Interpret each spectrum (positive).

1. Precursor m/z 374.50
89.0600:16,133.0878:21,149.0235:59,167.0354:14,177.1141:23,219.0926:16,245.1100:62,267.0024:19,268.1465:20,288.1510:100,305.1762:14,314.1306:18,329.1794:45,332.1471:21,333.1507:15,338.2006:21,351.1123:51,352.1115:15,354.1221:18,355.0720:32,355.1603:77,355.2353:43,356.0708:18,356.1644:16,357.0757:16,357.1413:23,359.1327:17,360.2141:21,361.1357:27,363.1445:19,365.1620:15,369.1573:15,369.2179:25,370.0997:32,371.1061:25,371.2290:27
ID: Reads as siloxane background ion. A better scan would help confirm this. RT 508 s.

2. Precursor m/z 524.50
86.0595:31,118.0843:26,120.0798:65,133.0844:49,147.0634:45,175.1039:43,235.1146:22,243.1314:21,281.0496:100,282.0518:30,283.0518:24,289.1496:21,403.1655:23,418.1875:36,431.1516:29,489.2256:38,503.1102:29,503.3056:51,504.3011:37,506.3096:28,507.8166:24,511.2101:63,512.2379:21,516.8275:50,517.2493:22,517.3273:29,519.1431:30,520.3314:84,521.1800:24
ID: Reads as siloxane background ion. A better scan would help confirm this. RT 508 s.

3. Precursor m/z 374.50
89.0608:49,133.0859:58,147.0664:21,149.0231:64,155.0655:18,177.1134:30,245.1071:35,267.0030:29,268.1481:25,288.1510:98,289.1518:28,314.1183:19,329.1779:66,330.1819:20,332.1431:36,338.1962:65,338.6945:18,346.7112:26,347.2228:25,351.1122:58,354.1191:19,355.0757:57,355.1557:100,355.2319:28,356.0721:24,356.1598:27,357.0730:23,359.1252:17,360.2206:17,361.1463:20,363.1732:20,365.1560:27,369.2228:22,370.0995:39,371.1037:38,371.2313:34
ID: Reads as siloxane background ion. A better scan would help confirm this. RT 509 s.

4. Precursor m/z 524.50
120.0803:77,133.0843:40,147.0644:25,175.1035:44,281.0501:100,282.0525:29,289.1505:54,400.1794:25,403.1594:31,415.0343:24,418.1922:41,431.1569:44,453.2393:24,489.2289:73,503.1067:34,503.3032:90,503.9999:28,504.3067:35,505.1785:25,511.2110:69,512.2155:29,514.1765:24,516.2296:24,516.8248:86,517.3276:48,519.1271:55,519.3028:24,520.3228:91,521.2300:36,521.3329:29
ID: Reads as siloxane background ion. A better scan would help confirm this. RT 509 s.

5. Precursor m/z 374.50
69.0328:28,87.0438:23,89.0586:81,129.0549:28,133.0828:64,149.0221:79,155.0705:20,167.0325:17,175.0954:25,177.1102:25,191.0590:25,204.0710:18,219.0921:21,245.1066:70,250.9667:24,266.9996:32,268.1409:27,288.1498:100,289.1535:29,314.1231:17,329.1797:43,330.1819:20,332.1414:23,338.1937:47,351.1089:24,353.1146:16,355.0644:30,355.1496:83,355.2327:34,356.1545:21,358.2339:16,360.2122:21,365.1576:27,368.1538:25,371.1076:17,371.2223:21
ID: Reads as siloxane background ion. A better scan would help confirm this. RT 509 s.

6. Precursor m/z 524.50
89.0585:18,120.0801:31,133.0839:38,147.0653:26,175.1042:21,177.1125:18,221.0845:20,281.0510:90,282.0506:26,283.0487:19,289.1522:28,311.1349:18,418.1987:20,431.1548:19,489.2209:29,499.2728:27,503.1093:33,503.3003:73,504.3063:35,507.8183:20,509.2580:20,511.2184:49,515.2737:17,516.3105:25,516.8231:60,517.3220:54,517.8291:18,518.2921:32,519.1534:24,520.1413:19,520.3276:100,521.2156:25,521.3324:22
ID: Reads as siloxane background ion. A better scan would help confirm this. RT 510 s.

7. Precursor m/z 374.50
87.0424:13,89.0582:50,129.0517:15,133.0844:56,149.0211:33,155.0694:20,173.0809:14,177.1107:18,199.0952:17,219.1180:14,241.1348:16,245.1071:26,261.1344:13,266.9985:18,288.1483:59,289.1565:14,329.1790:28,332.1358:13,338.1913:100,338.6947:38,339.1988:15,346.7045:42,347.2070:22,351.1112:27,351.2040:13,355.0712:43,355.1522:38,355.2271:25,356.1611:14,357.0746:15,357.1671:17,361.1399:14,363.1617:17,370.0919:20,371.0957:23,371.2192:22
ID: Reads as siloxane background ion. A better scan would help confirm this. RT 510 s.

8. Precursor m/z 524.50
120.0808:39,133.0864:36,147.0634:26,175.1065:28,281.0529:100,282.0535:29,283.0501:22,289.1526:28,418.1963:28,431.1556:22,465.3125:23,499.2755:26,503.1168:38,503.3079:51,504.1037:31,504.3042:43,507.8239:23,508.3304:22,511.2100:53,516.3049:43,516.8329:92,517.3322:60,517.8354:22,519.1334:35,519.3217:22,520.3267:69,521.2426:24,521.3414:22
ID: Reads as siloxane background ion. A better scan would help confirm this. RT 510 s.

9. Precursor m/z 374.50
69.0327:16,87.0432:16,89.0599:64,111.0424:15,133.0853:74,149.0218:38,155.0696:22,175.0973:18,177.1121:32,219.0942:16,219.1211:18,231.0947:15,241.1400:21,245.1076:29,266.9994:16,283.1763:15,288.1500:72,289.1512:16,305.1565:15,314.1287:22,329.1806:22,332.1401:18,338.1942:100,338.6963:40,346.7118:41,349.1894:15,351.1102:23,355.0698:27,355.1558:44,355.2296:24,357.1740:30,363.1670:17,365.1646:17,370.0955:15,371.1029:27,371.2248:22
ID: Reads as siloxane background ion. A better scan would help confirm this. RT 511 s.

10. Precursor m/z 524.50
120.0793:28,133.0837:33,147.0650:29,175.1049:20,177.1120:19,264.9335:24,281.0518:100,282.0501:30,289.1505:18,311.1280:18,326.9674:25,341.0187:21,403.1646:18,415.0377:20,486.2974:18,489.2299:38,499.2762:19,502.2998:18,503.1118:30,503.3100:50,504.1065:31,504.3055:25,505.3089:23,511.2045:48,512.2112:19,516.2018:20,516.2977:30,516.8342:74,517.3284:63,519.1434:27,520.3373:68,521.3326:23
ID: Reads as siloxane background ion. A better scan would help confirm this. RT 511 s.

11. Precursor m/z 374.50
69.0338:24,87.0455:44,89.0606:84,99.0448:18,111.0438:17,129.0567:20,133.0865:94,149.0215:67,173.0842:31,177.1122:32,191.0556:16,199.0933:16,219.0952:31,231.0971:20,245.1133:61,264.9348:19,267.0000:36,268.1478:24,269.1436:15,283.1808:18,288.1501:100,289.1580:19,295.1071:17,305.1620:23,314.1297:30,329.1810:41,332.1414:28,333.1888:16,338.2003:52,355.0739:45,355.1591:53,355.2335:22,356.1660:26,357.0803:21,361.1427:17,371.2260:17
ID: Reads as siloxane background ion. A better scan would help confirm this. RT 512 s.

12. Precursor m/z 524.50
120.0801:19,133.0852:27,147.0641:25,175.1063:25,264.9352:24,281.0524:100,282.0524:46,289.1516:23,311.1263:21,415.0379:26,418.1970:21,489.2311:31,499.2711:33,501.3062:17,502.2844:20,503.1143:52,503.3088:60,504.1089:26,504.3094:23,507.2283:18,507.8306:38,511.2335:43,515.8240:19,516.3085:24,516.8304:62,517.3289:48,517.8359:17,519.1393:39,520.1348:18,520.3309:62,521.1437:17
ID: Reads as siloxane background ion. A better scan would help confirm this. RT 512 s.

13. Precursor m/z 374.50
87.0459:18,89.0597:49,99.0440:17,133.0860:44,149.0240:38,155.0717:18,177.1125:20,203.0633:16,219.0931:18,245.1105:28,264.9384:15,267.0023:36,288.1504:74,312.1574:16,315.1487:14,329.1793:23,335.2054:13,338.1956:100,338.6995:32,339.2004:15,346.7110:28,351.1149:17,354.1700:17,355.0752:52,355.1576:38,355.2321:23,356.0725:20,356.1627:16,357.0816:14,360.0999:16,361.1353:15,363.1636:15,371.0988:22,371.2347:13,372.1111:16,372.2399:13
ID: Reads as siloxane background ion. A better scan would help confirm this. RT 512 s.

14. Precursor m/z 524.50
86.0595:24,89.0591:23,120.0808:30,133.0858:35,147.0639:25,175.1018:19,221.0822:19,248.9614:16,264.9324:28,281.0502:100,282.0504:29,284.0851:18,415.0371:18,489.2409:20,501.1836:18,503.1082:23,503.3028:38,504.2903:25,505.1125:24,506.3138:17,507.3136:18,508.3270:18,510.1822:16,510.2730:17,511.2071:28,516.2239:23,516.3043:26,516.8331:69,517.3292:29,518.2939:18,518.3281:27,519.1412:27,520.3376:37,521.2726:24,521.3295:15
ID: Reads as siloxane background ion. A better scan would help confirm this. RT 512 s.

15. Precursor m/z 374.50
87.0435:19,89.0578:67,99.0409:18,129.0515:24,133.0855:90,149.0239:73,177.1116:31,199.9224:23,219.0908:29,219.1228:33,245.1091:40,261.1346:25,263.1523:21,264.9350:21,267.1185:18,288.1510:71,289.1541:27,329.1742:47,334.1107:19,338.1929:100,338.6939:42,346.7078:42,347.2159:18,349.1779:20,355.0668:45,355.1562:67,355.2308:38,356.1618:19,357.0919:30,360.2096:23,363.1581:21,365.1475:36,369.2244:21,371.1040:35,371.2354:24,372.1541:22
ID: Reads as siloxane background ion. A better scan would help confirm this. RT 513 s.

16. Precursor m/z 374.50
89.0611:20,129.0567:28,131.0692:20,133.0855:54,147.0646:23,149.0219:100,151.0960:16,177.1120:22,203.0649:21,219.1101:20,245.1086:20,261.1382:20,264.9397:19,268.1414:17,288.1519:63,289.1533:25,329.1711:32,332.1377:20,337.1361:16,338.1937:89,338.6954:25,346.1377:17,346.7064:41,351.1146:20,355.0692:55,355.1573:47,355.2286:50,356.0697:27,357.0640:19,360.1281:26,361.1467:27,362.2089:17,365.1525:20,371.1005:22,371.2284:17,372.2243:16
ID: Reads as siloxane background ion. A better scan would help confirm this. RT 514 s.

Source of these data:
Sample origin: Homo sapiens
Mass spectrometer: TripleTOF 5600+
Material: serum
Clinical group: NASH with hepatocellular carcinoma
Method: SWATH positive mode
Dataset: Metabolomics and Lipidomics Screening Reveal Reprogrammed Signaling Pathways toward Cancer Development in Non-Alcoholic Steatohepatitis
